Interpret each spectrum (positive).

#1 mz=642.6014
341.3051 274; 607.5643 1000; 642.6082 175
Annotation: Best ion formula, uncertain: C39H80NO5+. Retention time: 8.9 min.
Peak assignments: 341.3051: C21H41O3+ | 607.5643: C39H75O4+ (H2O + NH3 lost) | 642.6082: C39H80NO5+ (precursor)

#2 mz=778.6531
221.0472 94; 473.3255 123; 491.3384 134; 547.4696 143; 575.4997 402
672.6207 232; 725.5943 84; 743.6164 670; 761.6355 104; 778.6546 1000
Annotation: Best ion formula, uncertain: C47H88NO7+. The call may need more than this one scan. Retention time: 9.0 min.

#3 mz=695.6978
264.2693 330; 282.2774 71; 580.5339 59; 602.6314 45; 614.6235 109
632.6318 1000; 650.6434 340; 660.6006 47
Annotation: Best ion formula, uncertain: C44H91N2O3+. Estimated probability 0.69. Retention time: 9.0 min.
Peak assignments: 264.2693: C18H34N+ | 614.6235: C42H80NO+ (C2H11NO2 lost) | 632.6318: C42H82NO2+ (C2H9NO lost) | 650.6434: C42H84NO3+ (C2H7N lost)

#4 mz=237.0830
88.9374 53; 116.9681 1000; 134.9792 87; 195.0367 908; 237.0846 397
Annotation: Likely calcium adduct ion: CaC8H21O3S+. Estimated probability 0.93. Retention time: 9.2 min.

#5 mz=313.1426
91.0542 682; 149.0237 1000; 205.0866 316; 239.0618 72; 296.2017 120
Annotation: [M+H]+ of C19H20O4; probably Benzyl butyl phthalate, CCCCOC(=O)c1ccccc1C(=O)OCc1ccccc1 or a near isomer. Class: Benzene and substituted derivatives. Estimated probability 0.81. Retention time: 9.2 min.
Possible structures for C19H20O4 [M+H]+ (probability): Benzyl butyl phthalate, CCCCOC(=O)c1ccccc1C(=O)OCc1ccccc1 0.45 | not listed 0.55
Peak assignments: 91.0542: C7H7+ | 149.0237: C8H5O3+ | 205.0866: C12H13O3+

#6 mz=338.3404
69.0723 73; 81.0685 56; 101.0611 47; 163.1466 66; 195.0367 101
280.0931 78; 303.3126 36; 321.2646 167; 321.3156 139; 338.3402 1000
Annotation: Best ion formula, uncertain: C22H44NO+. Retention time: 9.2 min.

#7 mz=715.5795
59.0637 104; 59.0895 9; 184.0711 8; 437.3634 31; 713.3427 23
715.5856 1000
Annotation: Best ion formula, uncertain: C43H80NaO6+. This ion alone may not settle the call. Retention time: 9.3 min.

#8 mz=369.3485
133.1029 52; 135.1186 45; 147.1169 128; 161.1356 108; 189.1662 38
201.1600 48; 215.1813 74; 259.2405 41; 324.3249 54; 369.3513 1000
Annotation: Best ion formula, uncertain: C27H45+. This scan alone may not settle the call. Retention time: 9.3 min.

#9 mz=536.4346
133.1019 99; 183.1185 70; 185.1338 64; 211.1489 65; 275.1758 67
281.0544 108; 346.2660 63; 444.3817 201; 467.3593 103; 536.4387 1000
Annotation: By mass alone: 133.1019 C10H13+. No formula scored well. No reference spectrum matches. Retention time: 9.5 min.

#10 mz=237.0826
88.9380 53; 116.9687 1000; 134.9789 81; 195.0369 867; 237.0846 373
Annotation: Likely calcium adduct ion: CaC8H21O3S+. Estimated probability 0.93. Retention time: 9.6 min.

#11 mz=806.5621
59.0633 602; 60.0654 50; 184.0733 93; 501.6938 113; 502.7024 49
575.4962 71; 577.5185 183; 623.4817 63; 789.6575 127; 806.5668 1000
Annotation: Best ion formula, uncertain: C46H81NO8P+. Retention time: 9.6 min.

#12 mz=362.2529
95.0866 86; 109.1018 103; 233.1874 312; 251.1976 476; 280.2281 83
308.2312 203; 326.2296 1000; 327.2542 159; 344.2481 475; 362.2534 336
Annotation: Best ion formula, uncertain: C18H36NO6+. This scan alone may not settle the call. Retention time: 9.6 min.

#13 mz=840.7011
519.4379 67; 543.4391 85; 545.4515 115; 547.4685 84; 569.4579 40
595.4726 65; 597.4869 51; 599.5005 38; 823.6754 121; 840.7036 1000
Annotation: The ion is C53H94NO6+. Retention time: 9.6 min.

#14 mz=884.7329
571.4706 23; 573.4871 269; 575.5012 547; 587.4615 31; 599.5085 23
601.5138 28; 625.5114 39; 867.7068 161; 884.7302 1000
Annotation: Best ion formula, uncertain: C55H98NO7+. Retention time: 9.6 min.
Peak assignments: 571.4706: C37H63O4+ | 573.4871: C37H65O4+ | 575.5012: C37H67O4+ | 599.5085: C39H67O4+ | 867.7068: C55H95O7+ (NH3 lost) | 884.7302: C55H98NO7+ (precursor)

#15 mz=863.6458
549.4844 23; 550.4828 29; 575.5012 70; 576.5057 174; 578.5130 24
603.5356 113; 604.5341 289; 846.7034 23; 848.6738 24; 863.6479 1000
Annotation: Best ion formula, uncertain: C53H92KO6+. Retention time: 9.9 min.
Peak assignments: 549.4844: C37H66K+ | 575.5012: C37H67O4+ | 576.5057: C39H69K+• | 603.5356: C39H71O4+ | 604.5341: C41H73K+• | 863.6479: C53H92KO6+ (precursor)

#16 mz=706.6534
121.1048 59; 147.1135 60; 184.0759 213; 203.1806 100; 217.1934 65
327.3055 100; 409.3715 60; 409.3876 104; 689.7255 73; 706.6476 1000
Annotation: No formula scored well. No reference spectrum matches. Retention time: 10.1 min.

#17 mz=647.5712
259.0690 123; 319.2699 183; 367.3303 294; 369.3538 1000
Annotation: Likely the lipid CE 18:3 (C45H74O2, [M+H]+). Estimated probability 0.78. Retention time: 10.6 min.
Peak assignments: 369.3538: C27H45+

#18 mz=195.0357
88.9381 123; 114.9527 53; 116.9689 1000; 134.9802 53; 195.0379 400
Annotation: Likely inorganic or metal-containing ion. Estimated probability 0.80. Retention time: 11.1 min.

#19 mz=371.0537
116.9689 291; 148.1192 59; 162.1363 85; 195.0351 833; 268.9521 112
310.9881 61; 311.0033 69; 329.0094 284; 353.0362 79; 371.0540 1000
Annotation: Likely metal adduct ion. This scan alone may not settle the call. Estimated probability 0.75. Retention time: 11.1 min.

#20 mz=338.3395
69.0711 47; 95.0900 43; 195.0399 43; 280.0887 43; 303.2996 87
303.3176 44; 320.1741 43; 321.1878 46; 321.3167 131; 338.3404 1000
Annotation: Likely the lipid FA 22:1 amide (C22H43NO, [M+H]+). Retention time: 11.2 min.

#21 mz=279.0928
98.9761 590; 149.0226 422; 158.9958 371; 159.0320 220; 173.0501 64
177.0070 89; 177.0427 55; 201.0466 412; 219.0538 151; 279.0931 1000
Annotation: The ion is C18H16OP+. Some main peaks are unassigned, so the spectrum may be mixed. Retention time: 11.2 min.

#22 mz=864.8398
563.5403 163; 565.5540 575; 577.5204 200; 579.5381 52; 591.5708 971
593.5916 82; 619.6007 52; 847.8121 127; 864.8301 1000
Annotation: No formula scored well. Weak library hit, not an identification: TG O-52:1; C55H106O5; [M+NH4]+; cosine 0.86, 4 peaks. Retention time: 11.3 min.

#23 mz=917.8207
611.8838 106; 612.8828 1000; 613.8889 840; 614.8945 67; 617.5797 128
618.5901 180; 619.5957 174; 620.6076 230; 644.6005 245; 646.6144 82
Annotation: Best ion formula, uncertain: C57H109N2O6+. This ion alone may not settle the call. Retention time: 11.3 min.

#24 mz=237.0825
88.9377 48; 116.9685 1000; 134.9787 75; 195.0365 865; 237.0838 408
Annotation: Likely calcium adduct ion: CaC8H21O3S+. Estimated probability 0.93. Retention time: 11.5 min.

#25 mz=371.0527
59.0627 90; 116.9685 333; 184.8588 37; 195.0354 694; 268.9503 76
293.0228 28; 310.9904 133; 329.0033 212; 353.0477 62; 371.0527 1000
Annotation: Likely metal adduct ion. Estimated probability 0.78. Retention time: 11.5 min.

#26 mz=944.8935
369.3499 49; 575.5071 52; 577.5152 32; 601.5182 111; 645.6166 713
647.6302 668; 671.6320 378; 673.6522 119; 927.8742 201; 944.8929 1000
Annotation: Precursor loses NH3 to 927.8742. No formula scored well. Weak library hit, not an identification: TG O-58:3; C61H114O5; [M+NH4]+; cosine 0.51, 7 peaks. Retention time: 11.6 min.

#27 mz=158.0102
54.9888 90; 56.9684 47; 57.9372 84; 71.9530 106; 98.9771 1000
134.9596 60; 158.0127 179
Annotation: Likely inorganic or metal-containing ion. Estimated probability 0.80. Retention time: 16.1 min.

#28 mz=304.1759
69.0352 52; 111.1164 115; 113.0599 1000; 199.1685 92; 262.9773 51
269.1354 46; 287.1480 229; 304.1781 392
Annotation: [M+NH4]+ of C14H22O6; best candidate, uncertain: C=C(C)C(=O)OCCOCCOCCOC(=O)C(=C)C. Class: Carboxylic acids and derivatives. Estimated probability 0.67. Retention time: 16.4 min.
Possible structures for C14H22O6 [M+NH4]+ (probability): C=C(C)C(=O)OCCOCCOCCOC(=O)C(=C)C 0.67 | not listed 0.33
Peak assignments: 111.1164: C8H15+ | 113.0599: C6H9O2+ | 199.1685: C12H23O2+ | 287.1480: C14H23O6+ (NH3 lost) | 304.1781: C14H26NO6+ (precursor)

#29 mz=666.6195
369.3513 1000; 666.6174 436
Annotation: Likely the lipid CE 18:2 (C45H76O2, [M+NH4]+). This scan alone may not settle the call. Estimated probability 0.75. Retention time: 16.8 min.
Peak assignments: 369.3513: C27H45+ | 666.6174: C45H80NO2+ (precursor)

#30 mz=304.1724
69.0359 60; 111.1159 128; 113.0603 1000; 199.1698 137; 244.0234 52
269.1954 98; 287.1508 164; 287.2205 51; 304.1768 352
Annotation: Formula candidates: C14H26NO6+ 0.59. The first would be C14H25NO6 as [M+H]+. If C14H26NO6+: main product ions: 287.1508 C14H23O6+, 199.1698 C12H23O2+, 113.0603 C6H9O2+. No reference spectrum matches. Retention time: 17.5 min.

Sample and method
Sample origin: Homo sapiens
Treatment: aromatase inhibitor therapy
Time: 3 months
Clinical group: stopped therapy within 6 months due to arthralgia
Method: positive mode
Material: serum
Study: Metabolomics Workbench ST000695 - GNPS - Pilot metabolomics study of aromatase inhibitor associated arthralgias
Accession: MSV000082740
